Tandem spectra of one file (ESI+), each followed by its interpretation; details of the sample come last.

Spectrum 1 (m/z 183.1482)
MAIN PEAKS	156.1375 [C9H18NO+] 157.1402 183.1481 [C10H19N2O+ (precursor)]
OTHER PEAKS	159.9679 161.0956 173.9820 177.9792
Ion C10H19N2O+, likely [M+H]+ of C10H18N2O; structure open. This scan alone may not settle the call. Retention 209 s.

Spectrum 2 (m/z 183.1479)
MAIN PEAKS	156.1367 [C9H18NO+] 159.9689 183.1478 [C10H19N2O+ (precursor)]
OTHER PEAKS	97.9694 131.9741 141.9565 157.1381 161.0972
Ion C10H19N2O+, likely [M+H]+ of C10H18N2O; structure open. This scan alone may not settle the call. Retention 210 s.

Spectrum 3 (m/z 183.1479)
MAIN PEAKS	156.1376 [C9H18NO+] 159.9659 183.1473 [C10H19N2O+ (precursor)]
OTHER PEAKS	85.0657 97.9718 113.9635 121.0999 131.9736 141.9551 143.9743 157.1421
Ion C10H19N2O+, likely [M+H]+ of C10H18N2O; structure open. This scan alone may not settle the call. Retention 211 s.

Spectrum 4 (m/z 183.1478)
MAIN PEAKS	131.9747 156.1366 [C9H18NO+] 159.9635 183.1479 [C10H19N2O+ (precursor)]
OTHER PEAKS	94.0227 97.9676 113.9657 125.0716 [C6H9N2O+] 127.0968 141.9619 142.9570 161.0976 161.9975 162.0350 177.9791
Ion C10H19N2O+, likely [M+H]+ of C10H18N2O; structure open. This scan alone may not settle the call. Retention 214 s.

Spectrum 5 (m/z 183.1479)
MAIN PEAKS	141.9577 156.1368 [C9H18NO+] 159.9671 183.1490 [C10H19N2O+ (precursor)]
OTHER PEAKS	97.9668 100.0759 [C5H10NO+] 112.0264 113.9631 117.9777 121.0358 125.0333 137.0933 138.9221 144.0265 145.0433 156.0363 157.1393 158.1422 161.0195 165.0881 170.0801 176.9801
Ion C10H19N2O+, likely [M+H]+ of C10H18N2O; structure open. This scan alone may not settle the call. Retention 215 s.

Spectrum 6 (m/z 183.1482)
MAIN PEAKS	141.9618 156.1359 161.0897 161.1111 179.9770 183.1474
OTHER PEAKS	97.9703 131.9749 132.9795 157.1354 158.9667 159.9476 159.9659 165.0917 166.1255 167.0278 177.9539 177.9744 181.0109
Composition C10H19N2O+; not identified further. This scan alone may not settle the call. Some main peaks are unassigned, so the spectrum may be mixed. Retention 216 s.

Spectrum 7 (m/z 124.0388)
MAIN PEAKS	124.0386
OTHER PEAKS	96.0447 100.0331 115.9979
Best ion formula, uncertain: C6H6NO2+. Retention 218 s.

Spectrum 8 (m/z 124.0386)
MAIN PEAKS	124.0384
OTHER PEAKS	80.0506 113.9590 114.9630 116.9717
Best ion formula, uncertain: C6H6NO2+. Retention 220 s.

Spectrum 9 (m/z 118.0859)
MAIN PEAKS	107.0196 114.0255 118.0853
Best ion formula, uncertain: C5H12NO2+. This scan alone may not settle the call. Retention 222 s.

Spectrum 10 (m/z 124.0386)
MAIN PEAKS	80.0489 [C5H6N+] 124.0379 [C6H6NO2+ (precursor)]
OTHER PEAKS	113.9622
[M+H]+ of C6H5NO2; probably nicotinic acid, O=C(O)c1cccnc1 or a near isomer. Class: Pyridines and derivatives. Retention 226 s.
Possible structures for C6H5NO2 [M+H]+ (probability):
- nicotinic acid, O=C(O)c1cccnc1 0.40
- Isonicotinic acid, O=C(O)c1ccncc1 0.08
- other 0.52

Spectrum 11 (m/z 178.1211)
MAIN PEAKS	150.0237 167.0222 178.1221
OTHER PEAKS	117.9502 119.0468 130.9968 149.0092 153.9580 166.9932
Best ion formula, uncertain: C11H16NO+. This scan alone may not settle the call. Retention 226 s.

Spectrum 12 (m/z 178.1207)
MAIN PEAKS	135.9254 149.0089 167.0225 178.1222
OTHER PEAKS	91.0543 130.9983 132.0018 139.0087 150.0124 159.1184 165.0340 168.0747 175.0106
Best ion formula, uncertain: C11H16NO+. This scan alone may not settle the call. Retention 227 s.

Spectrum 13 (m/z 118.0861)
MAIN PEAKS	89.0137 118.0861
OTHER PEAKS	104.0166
Best ion formula, uncertain: C5H12NO2+. This scan alone may not settle the call. Retention 230 s.

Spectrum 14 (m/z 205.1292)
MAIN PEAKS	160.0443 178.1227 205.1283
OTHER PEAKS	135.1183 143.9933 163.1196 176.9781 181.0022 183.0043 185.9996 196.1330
Losses from the precursor: C2H2O to 163.1196. Retention 232 s.

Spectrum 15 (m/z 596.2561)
MAIN PEAKS	126.0217 [C2H8NO3S+] 156.1008 [C8H14NO2+] 185.1287 208.0624 239.1007 311.9920 319.2383 337.2559 353.3189 462.2651 463.2769 480.2784 481.2837 498.2218 [C21H40NO8S2+] 498.2818 499.2805
OTHER PEAKS	119.0847 [C9H11+] 227.1485 [C13H23OS+] 227.1790 [C17H23+] 246.9532 267.2050 351.1018 351.8815 408.2141 460.6668 478.2180 [C18H40NO9S2+] 498.7051 517.2065 [C24H37O10S+]
Best ion formula, uncertain: C26H46NO10S2+. Class: Steroids and steroid derivatives. Retention 232 s.
Possible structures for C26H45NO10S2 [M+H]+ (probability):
- 3-Sulfocholyltaurine, CC(CCC(=O)NCCS(=O)(=O)O)C1CCC2C3C(O)CC4CC(OS(=O)(=O)O)CCC4(C)C3CC(O)C12C 0.14
- CC(CCC(=O)NCCS(=O)(=O)O)C1CCC2C3C(OS(=O)(=O)O)CC4CC(O)CCC4(C)C3CC(O)C12C 0.09
- CC(CCC(=O)NCCS(=O)(=O)O)C1CCC2C3C(OS(=O)(=O)O)C(O)C4CC(O)CCC4(C)C3CCC12C 0.03
- other 0.74

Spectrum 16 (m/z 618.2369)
MAIN PEAKS	148.0054 149.9966 [C5H5NNaOS+] 167.0584 191.0462 265.2520 335.1674 337.2556 338.2519 351.9587 393.9819 395.2562 403.0518 [C14H20NaO8S2+] 413.2705 420.4483 462.2790 463.2648 482.2823 [C22H44NO8S+] 484.2510 502.2594 502.3106 503.2631 520.2689 [C26H43NNaO6S+] 521.2694 538.2801 [C26H45NNaO7S+] 549.5369 570.5276 577.4462 618.2350 [C26H45NNaO10S2+ (precursor)]
[M+Na]+ of C26H45NO10S2; a weak lead is 3-Sulfocholyltaurine, CC(CCC(=O)NCCS(=O)(=O)O)C1CCC2C3C(O)CC4CC(OS(=O)(=O)O)CCC4(C)C3CC(O)C12C or something close to it. Class: Steroids and steroid derivatives. Retention 234 s.
Possible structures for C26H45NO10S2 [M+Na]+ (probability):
- 3-Sulfocholyltaurine, CC(CCC(=O)NCCS(=O)(=O)O)C1CCC2C3C(O)CC4CC(OS(=O)(=O)O)CCC4(C)C3CC(O)C12C 0.26
- CC(CCC(=O)NCCS(=O)(=O)O)C1CCC2C3C(OS(=O)(=O)O)CC4CC(O)CCC4(C)C3CC(O)C12C 0.08
- CC(CCC(=O)NCCS(=O)(=O)O)C1CCC2C3C(OS(=O)(=O)O)C(O)C4CC(O)CCC4(C)C3CCC12C 0.03
- other 0.63

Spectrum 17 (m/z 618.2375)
MAIN PEAKS	148.0017 247.9387 395.2592 484.2492 502.2508 520.2705 [C26H43NNaO6S+] 521.2755 522.2589 [C24H44NO7S2+] 523.0610 538.2757 618.2432 [C26H45NNaO10S2+ (precursor)]
OTHER PEAKS	126.0187 [C5H4NO3+] 157.0999 274.1075 335.1676 339.2226 357.2231 359.2204 377.2499 396.2545 455.9723 463.2732 464.2758 482.0820 482.7690 503.2377 [C21H43O9S2+] 519.0723 539.2834 [C26H44NaO10+]
[M+Na]+ of C26H45NO10S2; a weak lead is 3-Sulfocholyltaurine, CC(CCC(=O)NCCS(=O)(=O)O)C1CCC2C3C(O)CC4CC(OS(=O)(=O)O)CCC4(C)C3CC(O)C12C or something close to it. Class: Steroids and steroid derivatives. Retention 235 s.
Possible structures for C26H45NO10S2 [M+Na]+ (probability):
- 3-Sulfocholyltaurine, CC(CCC(=O)NCCS(=O)(=O)O)C1CCC2C3C(O)CC4CC(OS(=O)(=O)O)CCC4(C)C3CC(O)C12C 0.15
- CC(CCC(=O)NCCS(=O)(=O)O)C1CCC2C3C(OS(=O)(=O)O)CC4CC(O)CCC4(C)C3CC(O)C12C 0.10
- other 0.75

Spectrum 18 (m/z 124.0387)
MAIN PEAKS	124.0398 [C6H6NO2+ (precursor)]
OTHER PEAKS	80.0508 [C5H6N+] 114.0023
[M+H]+ of C6H5NO2, probably nicotinic acid, O=C(O)c1cccnc1. Class: Pyridines and derivatives. This scan alone may not settle the call. Retention 241 s.
Possible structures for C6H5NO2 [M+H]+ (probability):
- nicotinic acid, O=C(O)c1cccnc1 0.74
- Isonicotinic acid, O=C(O)c1ccncc1 0.07
- other 0.19

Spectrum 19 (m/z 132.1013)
MAIN PEAKS	86.0957 [C5H12N+] 132.1003 [C6H14NO2+ (precursor)]
OTHER PEAKS	84.0173 84.9611 90.9511 113.9622 122.0131
[M+H]+ of C6H13NO2; a weak lead is Leucine, CC(C)CC(N)C(=O)O or something close to it. Class: Carboxylic acids and derivatives. Retention 245 s.
Possible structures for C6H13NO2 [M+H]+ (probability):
- Leucine, CC(C)CC(N)C(=O)O 0.59
- Isoleucine, CCC(C)C(N)C(=O)O 0.07
- other 0.34

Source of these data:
Instrument: maXis
Run type: blank
Method: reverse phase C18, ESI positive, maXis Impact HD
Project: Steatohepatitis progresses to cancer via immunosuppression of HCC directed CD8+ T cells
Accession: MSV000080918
